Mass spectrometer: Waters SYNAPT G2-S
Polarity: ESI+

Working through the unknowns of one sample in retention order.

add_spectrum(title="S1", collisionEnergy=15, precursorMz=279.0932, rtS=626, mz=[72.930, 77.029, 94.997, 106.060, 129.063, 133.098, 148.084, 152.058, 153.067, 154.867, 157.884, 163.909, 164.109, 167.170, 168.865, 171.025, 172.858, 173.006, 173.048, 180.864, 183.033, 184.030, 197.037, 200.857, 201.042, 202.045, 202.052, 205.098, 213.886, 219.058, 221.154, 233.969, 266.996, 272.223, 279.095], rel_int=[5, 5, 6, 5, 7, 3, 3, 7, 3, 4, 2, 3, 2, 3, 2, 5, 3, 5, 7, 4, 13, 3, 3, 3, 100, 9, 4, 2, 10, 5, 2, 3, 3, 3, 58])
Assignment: The ion is C18H16OP+. Some main peaks are unassigned, so the spectrum may be mixed.

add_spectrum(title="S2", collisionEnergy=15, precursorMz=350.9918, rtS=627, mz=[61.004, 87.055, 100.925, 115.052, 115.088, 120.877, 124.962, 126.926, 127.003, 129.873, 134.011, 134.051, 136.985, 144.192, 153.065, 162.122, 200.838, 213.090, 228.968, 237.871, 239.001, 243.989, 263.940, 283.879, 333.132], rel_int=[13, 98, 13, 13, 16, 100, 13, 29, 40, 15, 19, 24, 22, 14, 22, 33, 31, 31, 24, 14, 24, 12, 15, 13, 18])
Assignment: No annotation.

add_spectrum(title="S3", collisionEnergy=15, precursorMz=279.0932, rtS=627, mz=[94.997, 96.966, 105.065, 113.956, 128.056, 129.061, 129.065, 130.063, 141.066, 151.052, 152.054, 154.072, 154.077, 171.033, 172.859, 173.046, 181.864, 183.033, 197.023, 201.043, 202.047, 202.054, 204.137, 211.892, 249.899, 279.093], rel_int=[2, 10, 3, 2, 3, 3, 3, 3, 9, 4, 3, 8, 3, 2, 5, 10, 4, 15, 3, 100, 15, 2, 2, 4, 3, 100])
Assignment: The ion is C18H16OP+. This scan alone may not settle the call. Some main peaks are unassigned, so the spectrum may be mixed.

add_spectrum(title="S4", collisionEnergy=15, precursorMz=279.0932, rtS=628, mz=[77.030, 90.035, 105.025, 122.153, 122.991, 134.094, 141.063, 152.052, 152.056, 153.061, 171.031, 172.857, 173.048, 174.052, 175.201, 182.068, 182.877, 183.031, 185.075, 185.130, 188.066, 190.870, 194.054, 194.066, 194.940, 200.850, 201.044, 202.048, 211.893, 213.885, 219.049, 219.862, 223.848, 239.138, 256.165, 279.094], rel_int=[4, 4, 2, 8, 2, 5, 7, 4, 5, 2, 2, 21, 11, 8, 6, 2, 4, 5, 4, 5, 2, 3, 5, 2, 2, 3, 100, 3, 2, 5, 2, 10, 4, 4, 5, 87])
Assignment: Tentatively Triphenylphosphine oxide, O=P(c1ccccc1)(c1ccccc1)c1ccccc1 (C18H15OP, [M+H]+). Confidence 0.62.
Peak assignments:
m/z 279.094 C18H16OP+ (precursor)
m/z 201.044 C12H10OP+
Ranked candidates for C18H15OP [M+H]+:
Triphenylphosphine oxide, O=P(c1ccccc1)(c1ccccc1)c1ccccc1 0.62
other 0.38

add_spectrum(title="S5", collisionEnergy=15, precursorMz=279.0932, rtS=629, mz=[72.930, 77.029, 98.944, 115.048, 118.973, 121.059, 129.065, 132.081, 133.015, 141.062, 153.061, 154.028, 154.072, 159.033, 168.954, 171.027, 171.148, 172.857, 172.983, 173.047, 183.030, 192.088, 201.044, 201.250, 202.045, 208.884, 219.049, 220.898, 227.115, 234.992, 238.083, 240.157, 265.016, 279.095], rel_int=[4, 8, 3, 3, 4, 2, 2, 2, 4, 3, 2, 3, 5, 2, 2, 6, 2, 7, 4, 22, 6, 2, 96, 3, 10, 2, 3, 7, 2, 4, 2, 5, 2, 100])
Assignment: Tentatively Triphenylphosphine oxide, O=P(c1ccccc1)(c1ccccc1)c1ccccc1 (C18H15OP, [M+H]+). Class: Benzene and substituted derivatives. Confidence 0.69.
Peak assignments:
m/z 279.095 C18H16OP+ (precursor)
m/z 201.044 C12H10OP+
Ranked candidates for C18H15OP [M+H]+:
Triphenylphosphine oxide, O=P(c1ccccc1)(c1ccccc1)c1ccccc1 0.69
other 0.31

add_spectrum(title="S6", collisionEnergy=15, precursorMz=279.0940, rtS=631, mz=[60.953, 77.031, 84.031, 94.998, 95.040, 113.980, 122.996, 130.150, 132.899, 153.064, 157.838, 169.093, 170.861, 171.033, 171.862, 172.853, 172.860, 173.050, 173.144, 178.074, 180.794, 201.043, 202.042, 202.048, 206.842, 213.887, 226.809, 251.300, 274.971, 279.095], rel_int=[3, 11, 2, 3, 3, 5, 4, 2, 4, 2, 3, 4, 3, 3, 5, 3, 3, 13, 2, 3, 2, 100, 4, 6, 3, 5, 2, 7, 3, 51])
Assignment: The ion is C18H16OP+. Some main peaks are unassigned, so the spectrum may be mixed.

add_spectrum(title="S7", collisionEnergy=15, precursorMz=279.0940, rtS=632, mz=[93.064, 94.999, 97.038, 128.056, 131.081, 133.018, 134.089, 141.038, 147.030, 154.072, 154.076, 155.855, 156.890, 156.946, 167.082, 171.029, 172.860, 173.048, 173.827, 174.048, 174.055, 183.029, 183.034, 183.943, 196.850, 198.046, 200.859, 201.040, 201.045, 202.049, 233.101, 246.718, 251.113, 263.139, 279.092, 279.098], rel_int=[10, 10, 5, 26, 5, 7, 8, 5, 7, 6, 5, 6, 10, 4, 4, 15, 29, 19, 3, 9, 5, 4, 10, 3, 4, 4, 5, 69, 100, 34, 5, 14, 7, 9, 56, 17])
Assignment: Tentatively Triphenylphosphine oxide, O=P(c1ccccc1)(c1ccccc1)c1ccccc1 (C18H15OP, [M+H]+). Some main peaks are unassigned, so the spectrum may be mixed.

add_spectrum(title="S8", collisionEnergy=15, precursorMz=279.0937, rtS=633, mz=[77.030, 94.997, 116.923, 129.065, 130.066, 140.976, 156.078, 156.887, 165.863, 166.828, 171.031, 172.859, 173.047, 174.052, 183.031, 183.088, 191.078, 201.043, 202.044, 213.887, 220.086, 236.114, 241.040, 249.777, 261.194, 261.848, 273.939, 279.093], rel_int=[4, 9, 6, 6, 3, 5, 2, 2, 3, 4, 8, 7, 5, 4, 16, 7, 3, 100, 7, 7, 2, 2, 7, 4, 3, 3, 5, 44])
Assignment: The ion is C18H16OP+. This scan alone may not settle the call. Some main peaks are unassigned, so the spectrum may be mixed.

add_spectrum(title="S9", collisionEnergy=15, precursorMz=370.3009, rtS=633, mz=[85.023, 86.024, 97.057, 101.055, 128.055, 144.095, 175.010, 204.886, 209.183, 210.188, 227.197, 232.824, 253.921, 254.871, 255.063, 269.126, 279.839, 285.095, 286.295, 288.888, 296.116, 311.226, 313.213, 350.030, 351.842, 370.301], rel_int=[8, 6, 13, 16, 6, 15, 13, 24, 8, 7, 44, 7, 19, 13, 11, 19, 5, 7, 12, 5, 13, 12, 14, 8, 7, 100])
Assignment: Neutral losses: C3H9N to 311.226.

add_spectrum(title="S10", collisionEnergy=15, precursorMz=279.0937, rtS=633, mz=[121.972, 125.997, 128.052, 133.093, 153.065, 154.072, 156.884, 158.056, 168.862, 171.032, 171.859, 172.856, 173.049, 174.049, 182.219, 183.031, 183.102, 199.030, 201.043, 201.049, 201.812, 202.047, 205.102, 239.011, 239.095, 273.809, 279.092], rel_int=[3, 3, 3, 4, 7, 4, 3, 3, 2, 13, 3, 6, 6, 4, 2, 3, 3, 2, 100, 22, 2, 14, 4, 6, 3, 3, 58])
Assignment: The ion is C18H16OP+. This scan alone may not settle the call. Some main peaks are unassigned, so the spectrum may be mixed.

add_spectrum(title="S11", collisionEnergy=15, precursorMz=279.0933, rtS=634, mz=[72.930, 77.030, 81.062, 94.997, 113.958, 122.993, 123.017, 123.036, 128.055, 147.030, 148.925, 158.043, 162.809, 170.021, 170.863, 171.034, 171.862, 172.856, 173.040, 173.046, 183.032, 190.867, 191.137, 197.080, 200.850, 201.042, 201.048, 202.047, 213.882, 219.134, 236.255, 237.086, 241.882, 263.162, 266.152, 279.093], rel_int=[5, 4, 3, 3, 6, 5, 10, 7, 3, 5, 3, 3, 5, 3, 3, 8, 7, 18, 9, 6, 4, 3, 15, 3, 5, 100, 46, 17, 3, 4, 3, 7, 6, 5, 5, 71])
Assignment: The ion is C18H16OP+. Some main peaks are unassigned, so the spectrum may be mixed.

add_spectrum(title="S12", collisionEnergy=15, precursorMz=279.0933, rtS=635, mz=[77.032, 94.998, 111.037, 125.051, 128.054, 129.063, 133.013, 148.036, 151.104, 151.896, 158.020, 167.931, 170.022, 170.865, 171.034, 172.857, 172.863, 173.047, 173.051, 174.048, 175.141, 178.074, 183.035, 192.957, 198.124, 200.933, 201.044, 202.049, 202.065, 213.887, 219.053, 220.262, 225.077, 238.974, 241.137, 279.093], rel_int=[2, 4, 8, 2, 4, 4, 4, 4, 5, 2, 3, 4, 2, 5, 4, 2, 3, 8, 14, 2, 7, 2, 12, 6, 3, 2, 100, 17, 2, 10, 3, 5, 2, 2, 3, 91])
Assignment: Tentatively Triphenylphosphine oxide, O=P(c1ccccc1)(c1ccccc1)c1ccccc1 (C18H15OP, [M+H]+). Class: Benzene and substituted derivatives. Confidence 0.62.
Peak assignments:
m/z 279.093 C18H16OP+ (precursor)
m/z 201.044 C12H10OP+
Ranked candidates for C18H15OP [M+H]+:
Triphenylphosphine oxide, O=P(c1ccccc1)(c1ccccc1)c1ccccc1 0.62
other 0.38

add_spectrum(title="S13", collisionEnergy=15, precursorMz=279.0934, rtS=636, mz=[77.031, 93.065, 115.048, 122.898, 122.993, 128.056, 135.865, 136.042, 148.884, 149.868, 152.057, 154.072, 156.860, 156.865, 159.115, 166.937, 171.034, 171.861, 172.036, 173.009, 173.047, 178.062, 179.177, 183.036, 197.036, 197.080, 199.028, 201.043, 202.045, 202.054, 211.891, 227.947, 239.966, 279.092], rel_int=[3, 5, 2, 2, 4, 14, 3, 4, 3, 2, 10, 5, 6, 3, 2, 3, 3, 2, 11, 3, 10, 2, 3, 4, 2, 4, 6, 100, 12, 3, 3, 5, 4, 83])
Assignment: The ion is C18H16OP+. This scan alone may not settle the call. Some main peaks are unassigned, so the spectrum may be mixed.

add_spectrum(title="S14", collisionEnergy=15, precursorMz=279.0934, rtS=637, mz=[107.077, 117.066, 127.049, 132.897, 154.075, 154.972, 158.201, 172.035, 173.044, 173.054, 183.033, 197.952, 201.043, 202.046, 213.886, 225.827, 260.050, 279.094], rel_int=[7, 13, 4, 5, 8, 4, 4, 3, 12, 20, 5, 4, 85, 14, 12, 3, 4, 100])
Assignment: The ion is C18H16OP+. This scan alone may not settle the call. Some main peaks are unassigned, so the spectrum may be mixed.

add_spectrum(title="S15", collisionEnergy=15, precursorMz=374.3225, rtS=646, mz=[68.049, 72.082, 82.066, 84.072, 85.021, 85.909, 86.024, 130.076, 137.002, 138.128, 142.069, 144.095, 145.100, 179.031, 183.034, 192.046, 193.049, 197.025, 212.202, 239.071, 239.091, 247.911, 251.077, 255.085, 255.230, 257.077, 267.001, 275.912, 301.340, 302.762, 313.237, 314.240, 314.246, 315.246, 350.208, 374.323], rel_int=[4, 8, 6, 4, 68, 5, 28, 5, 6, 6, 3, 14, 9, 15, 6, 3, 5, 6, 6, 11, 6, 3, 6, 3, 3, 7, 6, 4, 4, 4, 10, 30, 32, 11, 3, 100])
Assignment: Not annotated.

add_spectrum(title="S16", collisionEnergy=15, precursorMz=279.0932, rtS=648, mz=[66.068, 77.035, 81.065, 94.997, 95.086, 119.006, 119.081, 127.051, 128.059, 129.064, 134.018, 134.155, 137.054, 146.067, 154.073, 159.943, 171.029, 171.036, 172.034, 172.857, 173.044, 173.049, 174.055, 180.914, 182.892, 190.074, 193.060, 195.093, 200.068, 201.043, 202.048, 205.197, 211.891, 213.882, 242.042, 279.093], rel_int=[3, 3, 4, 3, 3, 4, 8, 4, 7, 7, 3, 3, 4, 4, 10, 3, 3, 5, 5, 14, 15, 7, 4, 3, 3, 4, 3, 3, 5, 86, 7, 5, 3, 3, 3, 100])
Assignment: The ion is C18H16OP+. Some main peaks are unassigned, so the spectrum may be mixed.
